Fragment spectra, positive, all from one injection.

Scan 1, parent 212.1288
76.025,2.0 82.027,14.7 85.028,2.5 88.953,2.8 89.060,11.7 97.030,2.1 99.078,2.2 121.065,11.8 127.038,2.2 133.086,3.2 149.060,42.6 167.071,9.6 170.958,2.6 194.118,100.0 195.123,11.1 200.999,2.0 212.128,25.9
Likely formula C11H17NO3 ([M+H]+, ion C11H18NO3+). It comes off at 1.4 min.
Fragment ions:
121.065: C8H9O+ (C3H9NO2 lost)
149.060: C9H9O2+ (C2H9NO lost)
167.071: C9H11O3+ (C2H7N lost)
194.118: C11H16NO2+ (H2O lost)
212.128: precursor

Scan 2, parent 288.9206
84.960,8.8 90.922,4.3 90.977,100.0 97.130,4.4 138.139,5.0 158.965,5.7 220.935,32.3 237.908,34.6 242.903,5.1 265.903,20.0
Reads as inorganic or metal-containing ion. It comes off at 1.1 min.

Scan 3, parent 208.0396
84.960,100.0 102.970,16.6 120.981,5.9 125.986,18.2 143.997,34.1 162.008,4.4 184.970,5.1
Probably not a sample metabolite as such: calcium adduct ion, CaC7H10N3O2+. It comes off at 1.1 min.

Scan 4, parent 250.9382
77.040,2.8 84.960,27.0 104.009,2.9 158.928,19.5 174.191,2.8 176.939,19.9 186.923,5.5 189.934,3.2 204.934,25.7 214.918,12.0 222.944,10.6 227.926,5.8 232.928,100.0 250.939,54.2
Reads as inorganic or metal-containing ion. It comes off at 1.4 min.

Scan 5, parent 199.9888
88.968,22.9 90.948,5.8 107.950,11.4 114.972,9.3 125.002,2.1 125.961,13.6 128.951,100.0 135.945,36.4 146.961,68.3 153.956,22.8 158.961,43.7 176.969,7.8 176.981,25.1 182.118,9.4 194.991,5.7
Reads as inorganic or metal-containing ion. It comes off at 1.0 min.

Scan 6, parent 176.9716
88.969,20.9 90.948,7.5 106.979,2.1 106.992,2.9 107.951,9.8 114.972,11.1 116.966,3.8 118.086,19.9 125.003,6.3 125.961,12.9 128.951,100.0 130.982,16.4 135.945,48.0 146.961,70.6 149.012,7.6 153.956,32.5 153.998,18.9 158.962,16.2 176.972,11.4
Reads as inorganic or metal-containing ion. It comes off at 0.9 min.

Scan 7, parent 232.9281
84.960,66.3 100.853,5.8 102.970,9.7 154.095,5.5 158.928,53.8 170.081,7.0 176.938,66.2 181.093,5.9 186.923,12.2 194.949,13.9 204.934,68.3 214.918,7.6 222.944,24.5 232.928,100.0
Reads as inorganic or metal-containing ion. It comes off at 1.4 min.

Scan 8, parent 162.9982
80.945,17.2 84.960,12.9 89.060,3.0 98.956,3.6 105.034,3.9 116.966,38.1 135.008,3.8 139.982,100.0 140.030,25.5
Reads as inorganic or metal-containing ion. It comes off at 1.0 min.

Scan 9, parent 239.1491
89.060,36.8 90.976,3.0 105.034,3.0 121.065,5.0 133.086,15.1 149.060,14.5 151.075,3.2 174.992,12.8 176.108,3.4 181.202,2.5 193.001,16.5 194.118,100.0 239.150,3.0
The ion is C10H23O6+. Some main peaks are unassigned, so the spectrum may be mixed. It comes off at 1.1 min.

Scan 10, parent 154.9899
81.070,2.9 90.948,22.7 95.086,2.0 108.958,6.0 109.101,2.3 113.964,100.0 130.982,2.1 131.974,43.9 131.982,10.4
Reads as inorganic or metal-containing ion. It comes off at 1.0 min.

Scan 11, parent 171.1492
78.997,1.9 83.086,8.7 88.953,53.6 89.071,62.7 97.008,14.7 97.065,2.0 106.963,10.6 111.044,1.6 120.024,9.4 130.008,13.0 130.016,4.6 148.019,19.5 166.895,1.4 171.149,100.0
The ion is C9H19N2O+. This scan alone may not settle the call. It comes off at 1.2 min.

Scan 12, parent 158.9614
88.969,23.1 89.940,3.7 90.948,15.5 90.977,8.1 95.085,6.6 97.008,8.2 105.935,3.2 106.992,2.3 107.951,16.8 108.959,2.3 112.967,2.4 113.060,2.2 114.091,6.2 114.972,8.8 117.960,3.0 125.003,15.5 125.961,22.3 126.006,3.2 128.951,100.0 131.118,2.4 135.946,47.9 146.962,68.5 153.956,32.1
Reads as inorganic or metal-containing ion. It comes off at 1.0 min.

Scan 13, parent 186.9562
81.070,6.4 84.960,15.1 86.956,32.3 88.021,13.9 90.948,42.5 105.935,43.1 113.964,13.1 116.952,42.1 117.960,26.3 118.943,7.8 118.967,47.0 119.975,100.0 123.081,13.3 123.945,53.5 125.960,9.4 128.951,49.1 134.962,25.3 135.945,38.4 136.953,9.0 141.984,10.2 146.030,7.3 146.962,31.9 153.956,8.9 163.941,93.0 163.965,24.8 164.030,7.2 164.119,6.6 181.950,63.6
Reads as inorganic or metal-containing ion. It comes off at 1.0 min.

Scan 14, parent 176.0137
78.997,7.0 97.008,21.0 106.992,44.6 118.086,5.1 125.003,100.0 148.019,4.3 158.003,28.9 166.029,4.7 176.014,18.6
Losses from the precursor: H2O to 158.003. It comes off at 1.2 min.

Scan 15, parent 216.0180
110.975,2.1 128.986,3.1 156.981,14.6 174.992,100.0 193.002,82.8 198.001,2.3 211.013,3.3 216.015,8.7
Reads as metal adduct ion. It comes off at 1.2 min.

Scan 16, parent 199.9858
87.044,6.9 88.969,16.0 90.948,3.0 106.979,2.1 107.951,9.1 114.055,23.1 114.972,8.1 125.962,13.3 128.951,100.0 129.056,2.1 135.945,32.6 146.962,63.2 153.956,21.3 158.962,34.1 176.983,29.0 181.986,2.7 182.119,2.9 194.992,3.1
Reads as inorganic or metal-containing ion. It comes off at 0.9 min.

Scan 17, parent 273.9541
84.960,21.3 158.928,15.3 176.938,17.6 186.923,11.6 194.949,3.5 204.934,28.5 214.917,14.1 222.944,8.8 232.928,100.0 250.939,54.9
Reads as inorganic or metal-containing ion. It comes off at 1.2 min.

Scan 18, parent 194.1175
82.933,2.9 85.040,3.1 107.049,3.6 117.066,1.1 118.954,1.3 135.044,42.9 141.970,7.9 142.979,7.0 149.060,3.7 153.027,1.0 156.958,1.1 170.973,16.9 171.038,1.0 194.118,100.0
The ion is C11H16NO2+. This scan alone may not settle the call. It comes off at 1.3 min.
Fragment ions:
107.049: C7H7O+ (C4H9NO lost)
135.044: C8H7O2+ (C3H9N lost)
149.060: C9H9O2+ (C2H7N lost)
194.118: precursor

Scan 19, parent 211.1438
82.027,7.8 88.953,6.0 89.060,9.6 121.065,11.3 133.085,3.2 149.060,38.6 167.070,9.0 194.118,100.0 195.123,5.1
Likely formula C11H18N2O2 ([M+H]+, ion C11H19N2O2+). It comes off at 1.2 min.
Fragment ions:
121.065: C8H9O+ (C3H10N2O lost)
194.118: C11H16NO2+ (NH3 lost)

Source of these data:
Acquired on: Q-Exactive
Run type: pooled QC
Study: DOM Scripps Pier - 02162016 - concentration
Keywords: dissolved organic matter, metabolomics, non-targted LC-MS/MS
